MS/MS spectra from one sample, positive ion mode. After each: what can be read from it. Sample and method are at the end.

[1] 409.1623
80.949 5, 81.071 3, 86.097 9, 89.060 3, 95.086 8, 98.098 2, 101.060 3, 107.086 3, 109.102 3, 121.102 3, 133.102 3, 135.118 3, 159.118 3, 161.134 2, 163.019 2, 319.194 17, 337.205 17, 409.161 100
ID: Small ions: 135.118 C10H15+, 133.102 C10H13+, 121.102 C9H13+, 109.102 C8H13+, 107.086 C8H11+, 95.086 C7H11+, 89.060 C4H9O2+, 86.097 C5H12N+, 81.071 C6H9+. RT = 4.5 min

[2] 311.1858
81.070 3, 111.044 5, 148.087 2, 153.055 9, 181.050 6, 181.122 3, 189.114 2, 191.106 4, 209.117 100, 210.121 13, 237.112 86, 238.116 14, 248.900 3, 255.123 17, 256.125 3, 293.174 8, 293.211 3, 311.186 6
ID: Ion C17H27O5+, likely [M+H]+ of C17H26O5; structure open. RT = 4.6 min.
Annotated peaks: 111.044: C6H7O2+ | 153.055: C8H9O3+ | 181.050: C9H9O4+ | 191.106: C12H15O2+ | 209.117: C12H17O3+ | 237.112: C13H17O4+ loss of C4H10O | 255.123: C13H19O5+ loss of C4H8 | 293.174: C17H25O4+ loss of H2O | 311.186: C17H27O5+ (precursor)

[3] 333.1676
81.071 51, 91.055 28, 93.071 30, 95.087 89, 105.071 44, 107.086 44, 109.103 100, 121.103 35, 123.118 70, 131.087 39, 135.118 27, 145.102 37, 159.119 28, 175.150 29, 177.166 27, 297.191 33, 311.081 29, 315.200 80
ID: Precursor loses HCl to 297.191. Small ions: 145.102 C11H13+, 135.118 C10H15+, 131.087 C10H11+, 123.118 C9H15+, 121.103 C9H13+, 109.103 C8H13+, 107.086 C8H11+, 105.071 C8H9+, 95.087 C7H11+, 93.071 C7H9+, 91.055 C7H7+, 81.071 C6H9+. RT = 4.6 min

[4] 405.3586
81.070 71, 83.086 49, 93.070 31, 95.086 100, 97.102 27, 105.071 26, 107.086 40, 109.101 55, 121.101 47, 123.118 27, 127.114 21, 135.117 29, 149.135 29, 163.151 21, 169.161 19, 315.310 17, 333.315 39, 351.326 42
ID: Precursor loses 3 H2O to 351.326. Small ions: 135.117 C10H15+, 121.101 C9H13+, 109.101 C8H13+, 107.086 C8H11+, 105.071 C8H9+, 97.102 C7H13+, 95.086 C7H11+, 93.070 C7H9+, 83.086 C6H11+, 81.070 C6H9+. Tentative formulas, best first: C23H49O5+ (76% of fragment height). RT = 4.6 min

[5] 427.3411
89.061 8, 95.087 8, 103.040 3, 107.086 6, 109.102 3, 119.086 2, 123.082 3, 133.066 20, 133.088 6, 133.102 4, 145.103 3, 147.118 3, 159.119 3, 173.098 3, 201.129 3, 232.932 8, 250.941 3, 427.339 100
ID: Small ions: 147.118 C11H15+, 133.102 C10H13+, 123.082 C8H11O+, 119.086 C9H11+, 109.102 C8H13+, 107.086 C8H11+, 103.040 C4H7O3+, 95.087 C7H11+, 89.061 C4H9O2+. RT = 4.6 min

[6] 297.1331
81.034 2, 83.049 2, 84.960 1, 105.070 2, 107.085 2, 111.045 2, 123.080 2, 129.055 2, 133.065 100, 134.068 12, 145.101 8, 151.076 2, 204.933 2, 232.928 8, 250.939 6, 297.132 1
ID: Ion C15H21O6+, likely [M+H]+ of C15H20O6; structure open. RT = 4.6 min.
Annotated peaks: 133.065: C9H9O+ | 145.101: C11H13+ | 297.132: C15H21O6+ (precursor)

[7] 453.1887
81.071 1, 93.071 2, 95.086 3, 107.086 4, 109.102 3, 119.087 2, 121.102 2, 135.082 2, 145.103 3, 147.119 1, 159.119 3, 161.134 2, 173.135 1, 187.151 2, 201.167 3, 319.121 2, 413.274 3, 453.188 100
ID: Ion C24H30NaO7+, likely [M+Na]+ of C24H30O7; structure open. Another ion of the same compound would help confirm this. RT = 4.6 min.
Annotated peaks: 81.071: C6H9+ | 93.071: C7H9+ | 95.086: C7H11+ | 107.086: C8H11+ | 109.102: C8H13+ | 119.087: C9H11+ | 121.102: C9H13+ | 161.134: C12H17+ | 453.188: C24H30NaO7+ (precursor)

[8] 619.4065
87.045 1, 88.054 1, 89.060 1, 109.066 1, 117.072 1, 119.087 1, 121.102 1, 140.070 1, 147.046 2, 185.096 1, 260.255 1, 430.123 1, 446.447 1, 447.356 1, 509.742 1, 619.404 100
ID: Composition C30H60NaO11+; not identified further. Another ion of the same compound would help confirm this. RT = 4.6 min

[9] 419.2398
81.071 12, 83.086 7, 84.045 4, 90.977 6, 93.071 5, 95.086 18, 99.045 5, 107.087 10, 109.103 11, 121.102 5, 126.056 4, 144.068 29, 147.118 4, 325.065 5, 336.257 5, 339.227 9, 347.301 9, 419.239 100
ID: Composition C22H36NaO6+; not identified further. Another ion of the same compound would help confirm this. RT = 4.6 min.
Annotated peaks: 81.071: C6H9+ | 83.086: C6H11+ | 93.071: C7H9+ | 95.086: C7H11+ | 99.045: C5H7O2+ | 107.087: C8H11+ | 109.103: C8H13+ | 121.102: C9H13+ | 339.227: C21H32NaO2+ loss of CH4O4 | 419.239: C22H36NaO6+ (precursor)

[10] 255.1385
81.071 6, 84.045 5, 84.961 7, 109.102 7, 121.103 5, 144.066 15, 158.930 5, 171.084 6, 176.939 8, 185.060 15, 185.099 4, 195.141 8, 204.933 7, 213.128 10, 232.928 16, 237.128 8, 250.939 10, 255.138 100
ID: Ion C17H19O2+, likely [M+H]+ of C17H18O2; structure open. RT = 4.6 min

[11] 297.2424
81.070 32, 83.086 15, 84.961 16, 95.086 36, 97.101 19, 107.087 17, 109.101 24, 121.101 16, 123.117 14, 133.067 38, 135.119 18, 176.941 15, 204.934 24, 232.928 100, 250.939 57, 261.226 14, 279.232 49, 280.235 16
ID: Composition C18H33O3+; not identified further. Much of the strong signal is not assigned to this ion. RT = 4.7 min

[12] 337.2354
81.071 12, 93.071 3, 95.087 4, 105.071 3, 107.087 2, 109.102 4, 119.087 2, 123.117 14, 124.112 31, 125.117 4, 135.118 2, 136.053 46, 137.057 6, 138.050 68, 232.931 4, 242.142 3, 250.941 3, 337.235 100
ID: Ion formula probably C18H34NaO4+. RT = 4.7 min

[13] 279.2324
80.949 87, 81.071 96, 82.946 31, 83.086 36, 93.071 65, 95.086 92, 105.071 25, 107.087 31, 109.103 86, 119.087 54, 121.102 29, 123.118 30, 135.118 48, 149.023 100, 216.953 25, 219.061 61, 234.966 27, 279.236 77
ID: Composition C18H31O2+; not identified further. RT = 4.7 min.
Annotated peaks: 81.071: C6H9+ | 83.086: C6H11+ | 93.071: C7H9+ | 95.086: C7H11+ | 105.071: C8H9+ | 107.087: C8H11+ | 109.103: C8H13+ | 119.087: C9H11+ | 121.102: C9H13+ | 123.118: C9H15+ | 135.118: C10H15+

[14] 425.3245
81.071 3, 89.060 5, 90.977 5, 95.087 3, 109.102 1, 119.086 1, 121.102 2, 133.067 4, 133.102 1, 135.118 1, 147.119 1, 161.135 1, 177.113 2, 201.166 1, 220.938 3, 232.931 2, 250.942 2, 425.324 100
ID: Ion C23H46NaO5+, likely [M+Na]+ of C23H46O5; structure open. RT = 4.7 min

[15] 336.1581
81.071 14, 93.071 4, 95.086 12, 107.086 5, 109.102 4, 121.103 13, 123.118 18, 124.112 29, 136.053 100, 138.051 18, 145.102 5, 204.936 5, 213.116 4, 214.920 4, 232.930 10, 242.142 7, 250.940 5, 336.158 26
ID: Small ions: 124.112 C8H14N+, 123.118 C9H15+, 121.103 C9H13+, 107.086 C8H11+, 95.086 C7H11+, 81.071 C6H9+. Tentative formulas, best first: C14H27NO6P+ (79% of fragment height). RT = 4.7 min

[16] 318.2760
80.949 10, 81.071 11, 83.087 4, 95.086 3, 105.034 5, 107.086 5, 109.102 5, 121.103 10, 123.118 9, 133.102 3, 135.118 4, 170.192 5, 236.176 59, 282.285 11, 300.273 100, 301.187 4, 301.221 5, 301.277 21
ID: Small ions: 123.118 C9H15+, 81.071 C6H9+. RT = 4.7 min

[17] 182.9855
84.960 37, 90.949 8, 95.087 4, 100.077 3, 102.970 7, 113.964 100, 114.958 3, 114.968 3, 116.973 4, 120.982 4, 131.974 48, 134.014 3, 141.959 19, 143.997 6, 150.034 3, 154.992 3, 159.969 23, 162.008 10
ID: Reads as inorganic or metal-containing ion. RT = 4.7 min

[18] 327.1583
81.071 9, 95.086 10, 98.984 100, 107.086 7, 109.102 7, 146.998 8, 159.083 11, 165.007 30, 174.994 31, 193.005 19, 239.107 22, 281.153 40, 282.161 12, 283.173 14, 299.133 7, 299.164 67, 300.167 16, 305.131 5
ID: Ion formula probably C20H23O4+. RT = 4.7 min

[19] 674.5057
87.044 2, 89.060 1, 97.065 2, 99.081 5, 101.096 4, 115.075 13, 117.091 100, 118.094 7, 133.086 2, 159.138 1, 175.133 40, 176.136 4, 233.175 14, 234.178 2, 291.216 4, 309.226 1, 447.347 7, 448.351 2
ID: Likely PPG (11), CC(O)COC(C)COC(C)COC(C)COC(C)COC(C)COC(C)COC(C)COC(C)COC(C)COC(C)CO (C33H68O12, [M+NH4]+). Class: Organooxygen compounds. RT = 4.7 min.
Annotated peaks: 99.081: C6H11O+ | 101.096: C6H13O+ | 115.075: C6H11O2+ | 117.091: C6H13O2+ | 175.133: C9H19O3+ | 233.175: C12H25O4+
Possible structures for C33H68O12 [M+NH4]+ (probability): PPG (11), CC(O)COC(C)COC(C)COC(C)COC(C)COC(C)COC(C)COC(C)COC(C)COC(C)COC(C)CO: 71% | not listed: 29%

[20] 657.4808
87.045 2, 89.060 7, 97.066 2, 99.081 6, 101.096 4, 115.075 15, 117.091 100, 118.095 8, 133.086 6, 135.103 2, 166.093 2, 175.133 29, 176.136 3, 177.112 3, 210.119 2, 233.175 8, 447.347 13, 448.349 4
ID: Likely PPG (11), CC(O)COC(C)COC(C)COC(C)COC(C)COC(C)COC(C)COC(C)COC(C)COC(C)COC(C)CO (C33H68O12, [M+H]+). Class: Organooxygen compounds. RT = 4.7 min.
Annotated peaks: 89.060: C4H9O2+ (*COC(C)CO) | 99.081: C6H11O+ | 101.096: C6H13O+ | 115.075: C6H11O2+ | 117.091: C6H13O2+ | 133.086: C6H13O3+ | 175.133: C9H19O3+ | 233.175: C12H25O4+
Possible structures for C33H68O12 [M+H]+ (probability): PPG (11), CC(O)COC(C)COC(C)COC(C)COC(C)COC(C)COC(C)COC(C)COC(C)COC(C)COC(C)CO: 87% | not listed: 13%

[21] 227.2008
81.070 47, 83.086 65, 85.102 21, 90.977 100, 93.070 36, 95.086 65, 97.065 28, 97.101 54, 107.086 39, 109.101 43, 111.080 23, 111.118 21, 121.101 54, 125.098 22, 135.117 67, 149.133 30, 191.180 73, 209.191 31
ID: Ion C14H27O2+, likely [M+H]+ of C14H26O2; structure open. Class: Fatty Acyls. RT = 4.7 min.
Annotated peaks: 81.070: C6H9+ | 83.086: C6H11+ | 85.102: C6H13+ | 93.070: C7H9+ | 95.086: C7H11+ | 97.065: C6H9O+ | 97.101: C7H13+ | 107.086: C8H11+ | 109.101: C8H13+ | 111.080: C7H11O+ | 111.118: C8H15+ | 121.101: C9H13+ | 125.098: C8H13O+ | 149.133: C11H17+ loss of C3H10O2 | 191.180: C14H23+ loss of 2 H2O | 209.191: C14H25O+ loss of H2O

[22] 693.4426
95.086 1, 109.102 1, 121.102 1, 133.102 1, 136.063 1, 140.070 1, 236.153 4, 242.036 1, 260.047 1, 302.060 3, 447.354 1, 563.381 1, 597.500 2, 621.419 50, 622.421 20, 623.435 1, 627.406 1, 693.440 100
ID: Ion C33H66NaO13+, likely [M+Na]+ of C33H66O13; structure open. Another ion of the same compound would help confirm this. RT = 4.8 min

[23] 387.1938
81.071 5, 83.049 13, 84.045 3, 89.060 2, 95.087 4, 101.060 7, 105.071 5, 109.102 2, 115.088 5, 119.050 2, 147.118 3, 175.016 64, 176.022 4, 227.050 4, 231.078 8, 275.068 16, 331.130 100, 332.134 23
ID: Precursor loses C4H8 to 331.130. Small ions: 115.088 C5H11N2O+, 105.071 C8H9+, 81.071 C6H9+. RT = 4.8 min

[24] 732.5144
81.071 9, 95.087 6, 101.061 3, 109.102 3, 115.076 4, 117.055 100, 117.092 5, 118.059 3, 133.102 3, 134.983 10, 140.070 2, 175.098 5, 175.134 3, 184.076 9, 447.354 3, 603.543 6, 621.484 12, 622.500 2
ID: Small ions: 117.092 C6H13O2+, 117.055 C5H9O3+, 95.087 C7H11+, 81.071 C6H9+. Tentative formulas, best first: C39H75NO9P+ (96% of fragment height). RT = 4.8 min

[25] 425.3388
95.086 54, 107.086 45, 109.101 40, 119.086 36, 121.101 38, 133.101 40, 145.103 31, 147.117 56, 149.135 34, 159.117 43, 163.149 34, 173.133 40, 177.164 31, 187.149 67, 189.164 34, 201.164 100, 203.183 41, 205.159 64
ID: Small ions: 173.133 C13H17+, 163.149 C12H19+, 159.117 C12H15+, 147.117 C11H15+, 133.101 C10H13+, 121.101 C9H13+, 119.086 C9H11+, 109.101 C8H13+, 107.086 C8H11+, 95.086 C7H11+. Tentative formulas, best first: C24H45N2O4+ (86% of fragment height); C29H45O2+ (86% of fragment height). RT = 4.8 min

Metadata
Species: Zea mays
Instrument: Q-Exactive
Preparation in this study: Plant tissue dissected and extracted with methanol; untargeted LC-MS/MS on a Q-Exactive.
Treatment: untreated control
Material: corn plant tissue
Extract: methanol
Data set: Corn-Bacillus Interaction V
MassIVE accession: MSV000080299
